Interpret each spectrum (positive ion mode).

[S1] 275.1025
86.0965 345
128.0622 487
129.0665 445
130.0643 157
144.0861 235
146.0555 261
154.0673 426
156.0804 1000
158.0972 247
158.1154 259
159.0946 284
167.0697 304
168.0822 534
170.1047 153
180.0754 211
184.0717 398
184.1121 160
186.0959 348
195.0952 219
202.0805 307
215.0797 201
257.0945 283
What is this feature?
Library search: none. Formula: undetermined. Fragments with one fitting formula: 158.0972 C11H12N+, 156.0804 C11H10N+. RT = 6.2 min

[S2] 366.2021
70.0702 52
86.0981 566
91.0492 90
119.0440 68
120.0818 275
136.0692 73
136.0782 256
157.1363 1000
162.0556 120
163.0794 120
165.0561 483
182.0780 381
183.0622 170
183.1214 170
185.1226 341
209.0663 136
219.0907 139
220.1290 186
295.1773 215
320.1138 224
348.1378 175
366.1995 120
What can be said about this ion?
Tentative composition C18H28N3O5+. RT = 6.2 min

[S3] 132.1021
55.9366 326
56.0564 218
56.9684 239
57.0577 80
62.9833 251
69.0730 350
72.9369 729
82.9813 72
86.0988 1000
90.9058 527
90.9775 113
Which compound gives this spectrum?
Composition C6H14NO2+; not identified further. Possibly formed in the source. Some main peaks are unassigned, so the spectrum may be mixed. RT = 6.2 min

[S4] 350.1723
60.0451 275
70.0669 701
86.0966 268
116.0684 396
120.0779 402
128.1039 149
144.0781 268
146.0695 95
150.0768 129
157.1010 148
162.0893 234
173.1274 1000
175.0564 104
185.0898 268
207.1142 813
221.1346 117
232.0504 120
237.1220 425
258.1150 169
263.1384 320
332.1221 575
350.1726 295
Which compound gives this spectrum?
Tentative composition C17H24N3O5+. This spectrum alone may not be enough to confirm it. RT = 6.2 min

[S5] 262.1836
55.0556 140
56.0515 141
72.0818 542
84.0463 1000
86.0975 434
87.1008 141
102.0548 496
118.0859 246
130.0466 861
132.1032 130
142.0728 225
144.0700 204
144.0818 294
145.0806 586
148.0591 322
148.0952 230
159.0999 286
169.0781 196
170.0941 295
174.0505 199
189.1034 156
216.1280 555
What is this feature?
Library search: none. Formula: undetermined. Fragments with one fitting formula: 132.1032 C6H14NO2+, 118.0859 C5H12NO2+, 102.0548 C4H8NO2+, 86.0975 C5H12N+, 72.0818 C4H10N+. Often a marker: 86.0975 (leucine or isoleucine immonium); isomers are possible. RT = 6.2 min

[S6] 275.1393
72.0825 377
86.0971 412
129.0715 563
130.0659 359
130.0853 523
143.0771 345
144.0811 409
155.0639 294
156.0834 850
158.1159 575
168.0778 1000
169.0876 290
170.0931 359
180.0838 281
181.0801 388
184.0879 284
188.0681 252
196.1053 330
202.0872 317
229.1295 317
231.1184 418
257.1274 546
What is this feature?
Likely formula C15H18N2O3 ([M+H]+, ion C15H19N2O3+). Some main peaks are unassigned, so the spectrum may be mixed. RT = 6.2 min

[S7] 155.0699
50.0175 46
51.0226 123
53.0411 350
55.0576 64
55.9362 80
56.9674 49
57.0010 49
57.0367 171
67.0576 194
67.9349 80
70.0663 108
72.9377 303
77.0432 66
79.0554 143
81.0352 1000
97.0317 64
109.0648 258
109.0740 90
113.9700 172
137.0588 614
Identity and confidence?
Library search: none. Formula: undetermined. Mass differences fit H2O to 137.0588, CH2O2 to 109.0648. Fragments with one fitting formula: 79.0554 C6H7+, 51.0226 C4H3+. RT = 6.3 min

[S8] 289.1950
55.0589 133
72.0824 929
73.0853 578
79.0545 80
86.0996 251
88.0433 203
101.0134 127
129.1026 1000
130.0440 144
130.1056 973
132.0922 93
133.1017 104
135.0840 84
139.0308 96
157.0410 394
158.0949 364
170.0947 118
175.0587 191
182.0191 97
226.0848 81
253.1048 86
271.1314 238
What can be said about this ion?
Composition C13H26N3O4+; not identified further. What was isolated is the M+1 isotope of that ion. RT = 6.3 min

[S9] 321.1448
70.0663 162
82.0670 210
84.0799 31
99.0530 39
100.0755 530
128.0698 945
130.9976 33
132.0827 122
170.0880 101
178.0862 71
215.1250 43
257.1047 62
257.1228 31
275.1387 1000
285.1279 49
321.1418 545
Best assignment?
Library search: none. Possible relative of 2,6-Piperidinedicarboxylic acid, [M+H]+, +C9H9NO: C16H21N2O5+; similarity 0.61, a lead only. Formula: undetermined. Mass differences fit CH2O2 to 275.1387. Fragments with one fitting formula: 70.0663 C4H8N+. Often a marker: 70.0663 (proline immonium); isomers are possible. RT = 6.3 min

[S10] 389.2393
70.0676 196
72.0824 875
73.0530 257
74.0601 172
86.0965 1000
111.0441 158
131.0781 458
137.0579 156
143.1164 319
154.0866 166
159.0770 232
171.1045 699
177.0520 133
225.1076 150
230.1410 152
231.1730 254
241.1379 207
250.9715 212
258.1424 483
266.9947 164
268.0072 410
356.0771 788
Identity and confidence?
Tentative composition C17H33N4O6+. This spectrum alone may not be enough to confirm it. RT = 6.3 min

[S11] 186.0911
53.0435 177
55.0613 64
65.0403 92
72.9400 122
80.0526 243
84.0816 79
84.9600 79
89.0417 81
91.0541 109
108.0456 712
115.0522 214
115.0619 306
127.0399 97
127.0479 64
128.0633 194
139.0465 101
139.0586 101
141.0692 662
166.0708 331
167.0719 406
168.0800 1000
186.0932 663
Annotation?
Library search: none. Ranked ion formulas (unconfirmed): C12H12NO+ 0.91. The first would be C12H11NO as [M+H]+. Under C12H12NO+: assigned ions: 168.0800 C12H10N+, 141.0692 C11H9+, 108.0456 C6H6NO+, 91.0541 C7H7+. Mass differences fit H2O to 168.0800, CH3NO to 141.0692, C6H6 to 108.0456. RT = 6.3 min

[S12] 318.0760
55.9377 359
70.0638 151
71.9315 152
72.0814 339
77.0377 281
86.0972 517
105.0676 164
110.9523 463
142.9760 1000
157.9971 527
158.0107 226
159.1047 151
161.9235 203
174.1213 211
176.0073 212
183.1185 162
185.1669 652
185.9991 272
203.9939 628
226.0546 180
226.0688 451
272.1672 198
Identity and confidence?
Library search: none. Formula: undetermined. Fragments with one fitting formula: 86.0972 C5H12N+, 72.0814 C4H10N+. Often a marker: 86.0972 (leucine or isoleucine immonium); isomers are possible. RT = 6.3 min

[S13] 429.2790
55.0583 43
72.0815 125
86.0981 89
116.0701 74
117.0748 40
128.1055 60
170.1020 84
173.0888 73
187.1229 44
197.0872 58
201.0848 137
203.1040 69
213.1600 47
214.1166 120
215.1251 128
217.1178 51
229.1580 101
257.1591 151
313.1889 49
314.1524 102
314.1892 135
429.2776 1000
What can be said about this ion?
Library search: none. Formula: undetermined. Fragments with one fitting formula: 116.0701 C5H10NO2+, 72.0815 C4H10N+. RT = 6.3 min

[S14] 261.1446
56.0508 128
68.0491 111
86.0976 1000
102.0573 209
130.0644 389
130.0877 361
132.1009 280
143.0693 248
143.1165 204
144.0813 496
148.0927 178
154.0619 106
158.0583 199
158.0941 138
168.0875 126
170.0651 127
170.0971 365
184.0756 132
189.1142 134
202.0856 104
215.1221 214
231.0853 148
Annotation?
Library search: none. Ranked ion formulas (unconfirmed): C11H21N2O5+ 0.08. Fragments with one fitting formula: 170.0971 C12H12N+, 86.0976 C5H12N+, 68.0491 C4H6N+. RT = 6.3 min

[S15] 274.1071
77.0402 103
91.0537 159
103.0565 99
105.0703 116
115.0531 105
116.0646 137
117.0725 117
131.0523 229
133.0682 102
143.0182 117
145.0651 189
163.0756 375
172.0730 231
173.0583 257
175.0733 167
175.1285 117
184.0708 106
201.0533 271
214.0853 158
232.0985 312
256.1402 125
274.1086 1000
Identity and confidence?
Likely formula C15H15NO4 ([M+H]+, ion C15H16NO4+). RT = 6.3 min

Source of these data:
Source given for the study: vinegar
Acquired on: Agilent 5977B,  TripleTOF5600
Material: commercial vinegar
Dataset: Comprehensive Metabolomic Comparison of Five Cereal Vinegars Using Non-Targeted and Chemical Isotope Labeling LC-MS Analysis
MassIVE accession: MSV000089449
